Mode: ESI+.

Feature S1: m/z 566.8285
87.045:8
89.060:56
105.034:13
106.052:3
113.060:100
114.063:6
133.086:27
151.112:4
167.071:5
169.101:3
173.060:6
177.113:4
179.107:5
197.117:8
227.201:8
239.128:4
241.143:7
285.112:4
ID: Low-mass fragments fit 89.060 C4H9O2+, 87.045 C4H7O2+. Commonly read as 89.060 (polyethylene glycol unit), though other structures fit. No formula scored well. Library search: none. RT = 14.5 min

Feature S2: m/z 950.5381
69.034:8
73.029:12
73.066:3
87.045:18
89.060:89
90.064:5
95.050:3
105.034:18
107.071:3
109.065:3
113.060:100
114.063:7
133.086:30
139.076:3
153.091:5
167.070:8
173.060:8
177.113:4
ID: Low-mass fragments fit 89.060 C4H9O2+, 87.045 C4H7O2+, 73.029 C3H5O2+. Commonly read as 89.060 (polyethylene glycol unit), though other structures fit. No formula scored well. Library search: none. RT = 14.5 min

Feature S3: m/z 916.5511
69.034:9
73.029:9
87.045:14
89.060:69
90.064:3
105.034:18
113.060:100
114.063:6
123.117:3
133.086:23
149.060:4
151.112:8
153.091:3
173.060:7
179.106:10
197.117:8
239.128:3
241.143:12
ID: Low-mass fragments fit 89.060 C4H9O2+, 87.045 C4H7O2+, 73.029 C3H5O2+. Commonly read as 89.060 (polyethylene glycol unit), though other structures fit. No formula scored well. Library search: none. RT = 14.5 min

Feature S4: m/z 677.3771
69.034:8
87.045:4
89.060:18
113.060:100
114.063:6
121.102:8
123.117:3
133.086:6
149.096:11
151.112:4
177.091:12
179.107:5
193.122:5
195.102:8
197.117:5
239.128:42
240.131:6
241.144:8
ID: Low-mass fragments fit 89.060 C4H9O2+. Commonly read as 89.060 (polyethylene glycol unit), though other structures fit. Candidate ion formulas, none certain: C33H57O14+ (92% of fragment height). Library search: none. RT = 14.5 min

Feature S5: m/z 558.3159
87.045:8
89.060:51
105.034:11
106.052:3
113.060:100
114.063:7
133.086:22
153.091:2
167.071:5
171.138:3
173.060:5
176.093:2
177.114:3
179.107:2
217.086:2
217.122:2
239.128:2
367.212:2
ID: Low-mass fragments fit 89.060 C4H9O2+, 87.045 C4H7O2+. Commonly read as 89.060 (polyethylene glycol unit), though other structures fit. No formula scored well. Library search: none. RT = 14.5 min

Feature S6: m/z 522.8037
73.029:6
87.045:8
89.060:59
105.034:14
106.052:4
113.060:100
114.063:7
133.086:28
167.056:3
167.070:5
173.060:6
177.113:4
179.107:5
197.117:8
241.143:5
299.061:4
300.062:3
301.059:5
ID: Low-mass fragments fit 89.060 C4H9O2+, 87.045 C4H7O2+, 73.029 C3H5O2+. Commonly read as 89.060 (polyethylene glycol unit), though other structures fit. No formula scored well. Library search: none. RT = 14.5 min

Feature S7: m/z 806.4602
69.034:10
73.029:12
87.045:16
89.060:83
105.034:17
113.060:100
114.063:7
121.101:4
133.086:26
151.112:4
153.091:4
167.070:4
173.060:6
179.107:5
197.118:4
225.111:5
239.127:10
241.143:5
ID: Low-mass fragments fit 89.060 C4H9O2+, 87.045 C4H7O2+, 73.029 C3H5O2+. Commonly read as 89.060 (polyethylene glycol unit), though other structures fit. No formula scored well. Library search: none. RT = 14.5 min

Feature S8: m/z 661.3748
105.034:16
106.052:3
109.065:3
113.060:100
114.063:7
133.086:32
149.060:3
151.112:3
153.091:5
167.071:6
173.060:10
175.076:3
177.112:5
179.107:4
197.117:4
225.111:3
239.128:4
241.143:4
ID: Candidate ion formulas, none certain: C40H53O8+ (92% of fragment height); C33H57O13+ (92% of fragment height). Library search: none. RT = 14.5 min

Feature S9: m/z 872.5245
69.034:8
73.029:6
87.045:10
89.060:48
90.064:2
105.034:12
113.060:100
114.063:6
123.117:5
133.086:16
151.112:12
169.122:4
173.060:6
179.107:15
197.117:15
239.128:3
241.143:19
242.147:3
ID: Low-mass fragments fit 89.060 C4H9O2+, 87.045 C4H7O2+, 73.029 C3H5O2+. Commonly read as 89.060 (polyethylene glycol unit), though other structures fit. No formula scored well. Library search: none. RT = 14.5 min

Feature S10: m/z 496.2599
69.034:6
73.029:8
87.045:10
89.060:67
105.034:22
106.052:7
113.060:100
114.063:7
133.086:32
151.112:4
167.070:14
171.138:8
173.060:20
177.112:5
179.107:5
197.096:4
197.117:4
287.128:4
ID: Low-mass fragments fit 89.060 C4H9O2+, 87.045 C4H7O2+, 73.029 C3H5O2+. Commonly read as 89.060 (polyethylene glycol unit), though other structures fit. No formula scored well. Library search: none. RT = 14.5 min

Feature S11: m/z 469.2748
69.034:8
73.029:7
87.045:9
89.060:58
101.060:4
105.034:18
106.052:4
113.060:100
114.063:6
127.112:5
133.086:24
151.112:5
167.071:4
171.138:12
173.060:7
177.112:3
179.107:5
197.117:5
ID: Low-mass fragments fit 89.060 C4H9O2+, 87.045 C4H7O2+, 73.029 C3H5O2+. Commonly read as 89.060 (polyethylene glycol unit), though other structures fit. Candidate ion formulas, none certain: C20H41N2O10+ (96% of fragment height). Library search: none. RT = 14.5 min

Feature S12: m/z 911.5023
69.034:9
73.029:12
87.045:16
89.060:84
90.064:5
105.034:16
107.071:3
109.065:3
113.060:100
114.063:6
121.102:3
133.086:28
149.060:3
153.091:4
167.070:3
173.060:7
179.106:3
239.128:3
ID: Low-mass fragments fit 89.060 C4H9O2+, 87.045 C4H7O2+, 73.029 C3H5O2+. Commonly read as 89.060 (polyethylene glycol unit), though other structures fit. No formula scored well. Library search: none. RT = 14.5 min

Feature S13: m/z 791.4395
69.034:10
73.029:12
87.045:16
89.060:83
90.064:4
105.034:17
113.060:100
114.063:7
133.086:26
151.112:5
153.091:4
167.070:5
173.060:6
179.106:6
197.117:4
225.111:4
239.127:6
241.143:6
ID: Low-mass fragments fit 89.060 C4H9O2+, 87.045 C4H7O2+, 73.029 C3H5O2+. Commonly read as 89.060 (polyethylene glycol unit), though other structures fit. No formula scored well. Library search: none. RT = 14.5 min

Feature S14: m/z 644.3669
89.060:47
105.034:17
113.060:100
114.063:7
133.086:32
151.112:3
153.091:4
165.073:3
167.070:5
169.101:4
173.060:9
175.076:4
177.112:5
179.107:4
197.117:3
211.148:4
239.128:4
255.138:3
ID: Tentative composition C28H50N7O10+. This spectrum alone may not be enough to confirm it. (p = 0.71). RT = 14.6 min.
Peak formulas, by exact mass: 89.060 = C4H9O2+; 105.034 = C7H5O+; 113.060 = C6H9O2+; 153.091 = C9H13O2+; 167.070 = C9H11O3+; 211.148 = C16H19+

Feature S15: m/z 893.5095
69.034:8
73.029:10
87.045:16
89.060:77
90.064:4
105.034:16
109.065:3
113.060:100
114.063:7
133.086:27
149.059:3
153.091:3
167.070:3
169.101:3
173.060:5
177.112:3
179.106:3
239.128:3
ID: Low-mass fragments fit 89.060 C4H9O2+, 87.045 C4H7O2+, 73.029 C3H5O2+. Commonly read as 89.060 (polyethylene glycol unit), though other structures fit. No formula scored well. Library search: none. RT = 14.6 min

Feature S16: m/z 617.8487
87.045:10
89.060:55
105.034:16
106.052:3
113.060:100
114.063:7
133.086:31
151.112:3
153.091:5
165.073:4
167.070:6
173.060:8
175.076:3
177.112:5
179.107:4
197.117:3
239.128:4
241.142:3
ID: Low-mass fragments fit 89.060 C4H9O2+, 87.045 C4H7O2+. Commonly read as 89.060 (polyethylene glycol unit), though other structures fit. No formula scored well. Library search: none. RT = 14.6 min

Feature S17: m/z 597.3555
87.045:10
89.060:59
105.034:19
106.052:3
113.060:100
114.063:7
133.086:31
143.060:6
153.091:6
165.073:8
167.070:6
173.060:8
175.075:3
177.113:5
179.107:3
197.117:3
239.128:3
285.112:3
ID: Low-mass fragments fit 89.060 C4H9O2+, 87.045 C4H7O2+. Commonly read as 89.060 (polyethylene glycol unit), though other structures fit. No formula scored well. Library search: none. RT = 14.6 min

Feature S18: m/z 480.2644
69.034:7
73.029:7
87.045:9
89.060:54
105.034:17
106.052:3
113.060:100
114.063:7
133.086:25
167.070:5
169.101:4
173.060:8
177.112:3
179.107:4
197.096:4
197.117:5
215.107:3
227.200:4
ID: Tentative composition C25H38NO8+. This spectrum alone may not be enough to confirm it. (p = 0.70). RT = 14.6 min.
Peak formulas, by exact mass: 69.034 = C4H5O+; 73.029 = C3H5O2+; 87.045 = C4H7O2+; 89.060 = C4H9O2+; 105.034 = C7H5O+; 113.060 = C6H9O2+; 167.070 = C9H11O3+; 169.101 = C13H13+; 179.107 = C11H15O2+; 197.096 = C14H13O+; 197.117 = C11H17O3+
Ranked candidates for C25H34O8 [M+NH4]+: OCC1OC(OC(CCCCc2ccc(O)cc2)CCc2ccc(O)cc2)C(O)C(O)C1O: 0.49; OCC1OC(Oc2ccc(CCCCC(O)CCc3ccc(O)cc3)cc2)C(O)C(O)C1O: 0.04; not listed: 0.47

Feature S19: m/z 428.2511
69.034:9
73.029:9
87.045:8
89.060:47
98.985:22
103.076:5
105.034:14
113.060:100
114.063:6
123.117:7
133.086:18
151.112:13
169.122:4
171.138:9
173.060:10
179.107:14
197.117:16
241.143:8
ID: Tentative composition C24H34N3O4+. (p = 0.56). RT = 14.6 min.
Peak formulas, by exact mass: 69.034 = C4H5O+; 73.029 = C3H5O2+; 87.045 = C4H7O2+; 103.076 = C5H11O2+; 105.034 = C7H5O+; 113.060 = C6H9O2+; 123.117 = C9H15+; 151.112 = C10H15O+; 169.122 = C10H17O2+; 171.138 = C10H19O2+; 179.107 = C11H15O2+; 197.117 = C11H17O3+; 241.143 = C13H21O4+

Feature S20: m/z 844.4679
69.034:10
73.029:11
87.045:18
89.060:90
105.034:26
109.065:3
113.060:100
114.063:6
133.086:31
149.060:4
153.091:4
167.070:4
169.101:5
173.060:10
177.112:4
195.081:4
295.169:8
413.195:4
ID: Low-mass fragments fit 89.060 C4H9O2+, 87.045 C4H7O2+, 73.029 C3H5O2+. Commonly read as 89.060 (polyethylene glycol unit), though other structures fit. No formula scored well. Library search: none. RT = 14.6 min

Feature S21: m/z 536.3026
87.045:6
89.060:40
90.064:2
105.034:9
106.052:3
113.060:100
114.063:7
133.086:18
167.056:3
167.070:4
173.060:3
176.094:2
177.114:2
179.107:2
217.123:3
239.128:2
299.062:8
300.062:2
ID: Low-mass fragments fit 89.060 C4H9O2+, 87.045 C4H7O2+. Commonly read as 89.060 (polyethylene glycol unit), though other structures fit. No formula scored well. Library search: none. RT = 14.6 min

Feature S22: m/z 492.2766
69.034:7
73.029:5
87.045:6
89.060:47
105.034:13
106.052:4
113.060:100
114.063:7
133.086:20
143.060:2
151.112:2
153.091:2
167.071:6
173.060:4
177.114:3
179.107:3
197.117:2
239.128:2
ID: Low-mass fragments fit 89.060 C4H9O2+, 87.045 C4H7O2+. Commonly read as 89.060 (polyethylene glycol unit), though other structures fit. No formula scored well. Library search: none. RT = 14.6 min

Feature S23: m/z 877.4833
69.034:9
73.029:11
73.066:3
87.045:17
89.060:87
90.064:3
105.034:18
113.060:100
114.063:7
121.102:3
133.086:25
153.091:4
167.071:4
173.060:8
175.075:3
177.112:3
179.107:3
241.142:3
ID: Low-mass fragments fit 89.060 C4H9O2+, 87.045 C4H7O2+, 73.029 C3H5O2+. Commonly read as 89.060 (polyethylene glycol unit), though other structures fit. No formula scored well. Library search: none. RT = 14.6 min

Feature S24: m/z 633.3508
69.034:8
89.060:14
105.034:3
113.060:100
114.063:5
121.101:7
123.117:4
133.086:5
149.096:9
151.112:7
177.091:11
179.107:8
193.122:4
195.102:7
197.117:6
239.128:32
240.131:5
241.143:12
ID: Low-mass fragments fit 89.060 C4H9O2+. Candidate ion formulas, none certain: C31H53O13+ (93% of fragment height). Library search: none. RT = 14.6 min

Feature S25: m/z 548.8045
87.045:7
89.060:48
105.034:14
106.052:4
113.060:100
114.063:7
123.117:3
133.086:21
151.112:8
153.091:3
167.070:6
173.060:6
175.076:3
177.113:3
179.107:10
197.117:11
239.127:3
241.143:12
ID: Low-mass fragments fit 89.060 C4H9O2+, 87.045 C4H7O2+. Commonly read as 89.060 (polyethylene glycol unit), though other structures fit. No formula scored well. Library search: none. RT = 14.6 min

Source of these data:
Organism: Theonella swinhoei
MS platform: Q Exactive
Strain: yellow chemotype
Data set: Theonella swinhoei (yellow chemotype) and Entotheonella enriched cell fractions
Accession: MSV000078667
